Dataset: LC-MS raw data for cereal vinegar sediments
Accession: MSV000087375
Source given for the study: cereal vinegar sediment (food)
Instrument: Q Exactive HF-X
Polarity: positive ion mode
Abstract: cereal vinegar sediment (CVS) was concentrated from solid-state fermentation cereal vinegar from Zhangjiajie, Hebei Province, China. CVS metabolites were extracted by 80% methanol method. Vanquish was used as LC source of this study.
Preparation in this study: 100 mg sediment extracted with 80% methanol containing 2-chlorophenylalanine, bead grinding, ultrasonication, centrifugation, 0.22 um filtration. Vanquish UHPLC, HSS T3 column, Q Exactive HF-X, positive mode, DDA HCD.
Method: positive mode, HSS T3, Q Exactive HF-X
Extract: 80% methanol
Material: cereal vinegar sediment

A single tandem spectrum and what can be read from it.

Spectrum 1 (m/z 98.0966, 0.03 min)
peak 53.0395 I=0.176 C4H5+
peak 55.0550 I=0.476 C4H7+
peak 56.0504 I=0.173 C3H6N+
peak 57.0342 I=0.158
peak 57.0456 I=0.089
peak 57.0707 I=0.443 C4H9+
peak 70.0296 I=0.206
peak 70.0659 I=0.626 C4H8N+
peak 71.0499 I=0.236
peak 79.0549 I=0.088
peak 80.0138 I=1.000
peak 80.0502 I=0.099
peak 81.0706 I=0.457 C6H9+
peak 98.0970 I=0.893 C6H12N+ (precursor)
Assignment: Tentative composition C6H12N+. Estimated probability 0.68.
